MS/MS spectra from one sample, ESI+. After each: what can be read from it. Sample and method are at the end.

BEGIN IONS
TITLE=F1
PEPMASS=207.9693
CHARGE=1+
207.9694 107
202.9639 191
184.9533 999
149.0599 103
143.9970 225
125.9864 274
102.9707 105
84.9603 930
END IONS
Reads as inorganic or metal-containing ion. (p = 0.80). Retention time: 58 s.

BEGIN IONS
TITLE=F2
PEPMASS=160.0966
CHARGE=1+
160.0967 999 C7H14NO3+ (precursor)
131.9744 44
128.0820 34
118.0865 44 C5H12NO2+ (C2H2O lost)
114.0553 47 C5H8NO2+ (C2H6O lost)
113.9641 269
101.0602 579 C5H9O2+ (C2H5NO lost)
90.9483 33
88.0763 54 C4H10NO+ (C3H4O2 lost)
86.0607 35 C4H8NO+ (C3H6O2 lost)
END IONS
Ion formula probably C7H14NO3+. A better scan would help confirm this. (p = 0.89). Retention time: 48 s.

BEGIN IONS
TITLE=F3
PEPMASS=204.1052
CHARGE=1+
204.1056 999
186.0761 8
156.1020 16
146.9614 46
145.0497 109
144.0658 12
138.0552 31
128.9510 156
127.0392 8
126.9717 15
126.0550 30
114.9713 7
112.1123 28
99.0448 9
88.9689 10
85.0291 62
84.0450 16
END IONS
No formula scored well. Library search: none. Retention time: 40 s.

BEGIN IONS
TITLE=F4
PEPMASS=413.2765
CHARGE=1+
395.2635 138
230.1499 329 C10H20N3O3+
212.1398 91 C10H18N3O2+
184.1335 54 C10H18NO2+
156.1384 74 C9H18NO+
155.1181 48 C8H15N2O+
129.1024 999 C6H13N2O+
86.0969 169 C5H12N+
84.0813 156 C5H10N+
84.0449 70 C4H6NO+
END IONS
Ion formula probably C20H37N4O5+. Likely class: Carboxylic acids and derivatives. (p = 0.86). Retention time: 235 s.

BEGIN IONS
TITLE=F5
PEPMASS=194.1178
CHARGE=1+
194.1177 999 C11H16NO2+ (precursor)
171.0139 193
153.0032 50
135.0442 662 C8H7O2+ (C3H9N lost)
130.0169 32
107.0497 54 C7H7O+ (C4H9NO lost)
END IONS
The ion is C11H16NO2+. A better scan would help confirm this. (p = 0.92). Retention time: 59 s.

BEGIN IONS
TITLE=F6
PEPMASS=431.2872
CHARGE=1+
431.2868 999 C20H39N4O6+ (precursor)
413.2765 99 C20H37N4O5+ (H2O lost)
395.2665 40 C20H35N4O4+ (2 H2O lost)
285.1804 51
248.1606 615 C10H22N3O4+
231.1341 39 C10H19N2O4+
230.1501 187 C10H20N3O3+
213.1237 34 C10H17N2O3+
212.1386 42
187.1082 29 C8H15N2O3+
184.1334 223 C10H18NO2+
156.1385 261 C9H18NO+
147.1130 367 C6H15N2O2+
130.0865 221 C6H12NO2+
129.1024 519 C6H13N2O+
101.1078 49 C5H13N2+
86.0971 671 C5H12N+
84.0815 377 C5H10N+
84.0452 46 C4H6NO+
END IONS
Ion formula probably C20H39N4O6+. (p = 0.69). Retention time: 173 s.

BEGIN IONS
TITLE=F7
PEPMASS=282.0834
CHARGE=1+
282.0836 298 C10H12N5O5+ (precursor)
152.0568 46
150.0776 185
136.0620 999 C5H6N5+
END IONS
Likely formula C10H11N5O5 ([M+H]+, ion C10H12N5O5+). (p = 0.88). Retention time: 49 s.
Candidates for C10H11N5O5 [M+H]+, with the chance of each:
- 0.39 9-riburonosyladenine, Nc1ncnc2c1ncn2C1OC(C(=O)O)C(O)C1O
- 0.61 none of these

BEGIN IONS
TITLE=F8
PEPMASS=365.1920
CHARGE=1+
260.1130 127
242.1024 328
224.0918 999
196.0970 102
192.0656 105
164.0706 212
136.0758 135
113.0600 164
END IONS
Ion formula probably C15H29N2O8+. This ion alone may not settle the call. Some main peaks are unassigned, so the spectrum may be mixed. Retention time: 169 s.

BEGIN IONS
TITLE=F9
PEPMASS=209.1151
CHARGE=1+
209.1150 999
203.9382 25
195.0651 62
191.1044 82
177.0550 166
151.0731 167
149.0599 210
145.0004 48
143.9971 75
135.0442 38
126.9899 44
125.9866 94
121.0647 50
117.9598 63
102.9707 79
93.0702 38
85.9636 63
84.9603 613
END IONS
Ion formula probably C10H18NaO3+. The call may need more than this one scan. Retention time: 205 s.

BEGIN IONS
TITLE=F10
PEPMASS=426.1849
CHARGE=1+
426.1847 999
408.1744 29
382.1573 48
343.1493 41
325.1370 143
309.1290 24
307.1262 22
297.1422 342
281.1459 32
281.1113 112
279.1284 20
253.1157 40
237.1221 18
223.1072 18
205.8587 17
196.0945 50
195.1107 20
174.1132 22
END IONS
Neutral losses: C5H7NO3 to 297.1422. No formula scored well. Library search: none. Retention time: 193 s.

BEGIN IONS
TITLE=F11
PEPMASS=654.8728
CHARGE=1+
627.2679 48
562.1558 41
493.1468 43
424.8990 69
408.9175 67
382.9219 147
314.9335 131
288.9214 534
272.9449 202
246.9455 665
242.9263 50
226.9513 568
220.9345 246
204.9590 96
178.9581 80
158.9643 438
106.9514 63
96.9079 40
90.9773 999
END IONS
Reads as inorganic or metal-containing ion. (p = 0.80). Retention time: 34 s.

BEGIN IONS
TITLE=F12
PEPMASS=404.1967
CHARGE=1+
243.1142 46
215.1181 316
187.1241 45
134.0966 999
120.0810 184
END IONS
Formula candidates: C24H26N3O3+ 0.87. If right, neutral C24H25N3O3, [M+H]+. Assuming C24H26N3O3+: fragment formulas: 243.1142 C14H15N2O2+, 215.1181 C13H15N2O+, 187.1241 C12H15N2+, 134.0966 C9H12N+, 120.0810 C8H10N+. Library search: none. Retention time: 237 s.

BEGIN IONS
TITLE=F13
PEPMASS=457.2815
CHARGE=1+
233.1285 222 C13H17N2O2+
207.1493 236 C12H19N2O+
190.1228 999 C12H16NO+
122.0967 225 C8H12N+
105.0703 305 C8H9+
86.0606 86 C4H8NO+
END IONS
Ion formula probably C25H37N4O4+. (p = 0.50). Retention time: 181 s.

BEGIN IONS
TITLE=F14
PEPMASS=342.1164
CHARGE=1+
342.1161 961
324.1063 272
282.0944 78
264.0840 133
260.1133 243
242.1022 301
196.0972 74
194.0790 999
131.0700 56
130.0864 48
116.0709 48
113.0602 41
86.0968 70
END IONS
Neutral losses: H2O to 324.1063. No formula scored well. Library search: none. Retention time: 166 s.

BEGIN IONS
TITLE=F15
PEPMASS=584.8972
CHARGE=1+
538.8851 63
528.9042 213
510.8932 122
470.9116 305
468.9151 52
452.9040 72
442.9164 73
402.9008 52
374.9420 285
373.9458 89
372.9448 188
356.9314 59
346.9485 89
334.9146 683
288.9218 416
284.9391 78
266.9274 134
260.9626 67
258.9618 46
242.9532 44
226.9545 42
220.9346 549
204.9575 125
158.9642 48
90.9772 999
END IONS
Reads as inorganic or metal-containing ion. (p = 0.80). Retention time: 33 s.

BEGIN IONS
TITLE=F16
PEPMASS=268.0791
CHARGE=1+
268.0792 514 C10H15NNaO6+ (precursor)
250.0693 56 C10H13NNaO5+ (H2O lost)
152.0568 471 C4H10NO5+
136.0619 999 C4H10NO4+
END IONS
Likely formula C10H15NO6 ([M+Na]+, ion C10H15NNaO6+). This ion alone may not settle the call. (p = 0.73). Retention time: 59 s.

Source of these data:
Organism: Stachytarpheta cayennensis
Instrument: Q Exactive
Sample metadata: method: C18 reverse phase, positive mode, Q Exactive; extract: methanol-water (4:1); latitude and longitude as deposited: 21.65 N, 158.07 W; material: plant
Title: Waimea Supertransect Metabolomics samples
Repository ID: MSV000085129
